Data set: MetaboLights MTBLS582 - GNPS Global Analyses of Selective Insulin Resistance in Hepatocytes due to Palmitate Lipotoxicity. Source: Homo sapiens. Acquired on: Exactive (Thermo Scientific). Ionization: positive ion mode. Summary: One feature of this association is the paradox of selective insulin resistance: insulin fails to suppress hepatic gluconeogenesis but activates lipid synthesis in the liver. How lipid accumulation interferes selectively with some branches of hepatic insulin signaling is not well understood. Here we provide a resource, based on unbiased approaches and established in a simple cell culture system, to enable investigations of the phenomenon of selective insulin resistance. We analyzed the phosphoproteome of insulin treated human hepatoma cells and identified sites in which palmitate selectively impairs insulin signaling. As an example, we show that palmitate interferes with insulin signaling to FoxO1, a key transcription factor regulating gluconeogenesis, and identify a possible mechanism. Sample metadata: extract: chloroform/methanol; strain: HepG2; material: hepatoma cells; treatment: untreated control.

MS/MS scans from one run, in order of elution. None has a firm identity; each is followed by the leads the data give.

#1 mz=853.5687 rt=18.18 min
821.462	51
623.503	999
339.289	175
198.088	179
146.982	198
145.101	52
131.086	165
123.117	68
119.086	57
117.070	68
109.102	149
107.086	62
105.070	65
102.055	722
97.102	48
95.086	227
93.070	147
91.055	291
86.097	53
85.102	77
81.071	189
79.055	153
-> Small ions: 131.086 C10H11+, 123.117 C9H15+, 119.086 C9H11+, 117.070 C9H9+, 109.102 C8H13+, 107.086 C8H11+, 105.070 C8H9+, 102.055 C4H8NO2+, 95.086 C7H11+, 93.070 C7H9+, 91.055 C7H7+, 86.097 C5H12N+, 85.102 C6H13+, 81.071 C6H9+, 79.055 C6H7+. Often a marker: 91.055 (benzyl or tropylium); isomers are possible. No formula scored well. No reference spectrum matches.

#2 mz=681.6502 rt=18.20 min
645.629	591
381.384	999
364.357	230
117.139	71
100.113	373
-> Ion formula C42H85N2O4+; adduct and structure open.

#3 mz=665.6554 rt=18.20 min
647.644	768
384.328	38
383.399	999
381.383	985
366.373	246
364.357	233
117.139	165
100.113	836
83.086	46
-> C42H85N2O3+; most likely C42H84N2O3 as [M+H]+. No structure assigned.

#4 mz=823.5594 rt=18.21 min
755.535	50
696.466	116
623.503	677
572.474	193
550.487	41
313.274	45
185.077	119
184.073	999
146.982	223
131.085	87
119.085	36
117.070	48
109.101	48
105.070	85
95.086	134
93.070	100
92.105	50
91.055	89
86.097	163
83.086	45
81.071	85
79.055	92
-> Small ions: 105.070 C8H9+, 95.086 C7H11+, 93.070 C7H9+, 91.055 C7H7+, 86.097 C5H12N+, 81.071 C6H9+, 79.055 C6H7+. No formula scored well. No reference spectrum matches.

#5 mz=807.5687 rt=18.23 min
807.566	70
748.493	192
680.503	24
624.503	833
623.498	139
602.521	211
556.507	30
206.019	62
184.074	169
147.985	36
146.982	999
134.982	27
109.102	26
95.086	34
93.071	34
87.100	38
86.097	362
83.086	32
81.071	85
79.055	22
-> Tentatively the lipid PC O-36:4;O (C44H82NO8P, [M+Na]+). What was isolated is the M+1 isotope of that ion. Estimated probability 0.53.

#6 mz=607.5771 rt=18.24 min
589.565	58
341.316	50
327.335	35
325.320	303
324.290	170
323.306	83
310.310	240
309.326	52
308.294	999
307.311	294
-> C38H75N2O3+; most likely C38H74N2O3 as [M+H]+. No structure assigned.

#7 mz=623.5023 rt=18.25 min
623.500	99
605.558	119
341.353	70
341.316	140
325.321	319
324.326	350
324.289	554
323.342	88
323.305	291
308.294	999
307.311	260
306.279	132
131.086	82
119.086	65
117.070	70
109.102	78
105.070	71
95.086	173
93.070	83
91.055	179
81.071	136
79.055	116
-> Small ions: 131.086 C10H11+, 119.086 C9H11+, 117.070 C9H9+, 109.102 C8H13+, 105.070 C8H9+, 95.086 C7H11+, 93.070 C7H9+, 91.055 C7H7+, 81.071 C6H9+, 79.055 C6H7+. Often a marker: 91.055 (benzyl or tropylium); isomers are possible. No formula scored well. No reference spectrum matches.

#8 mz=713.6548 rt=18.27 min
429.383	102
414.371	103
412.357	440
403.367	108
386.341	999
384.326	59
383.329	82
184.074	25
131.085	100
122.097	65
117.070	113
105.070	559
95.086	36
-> Small ions: 122.097 C8H12N+, 117.070 C9H9+, 105.070 C8H9+. No formula scored well. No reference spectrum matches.
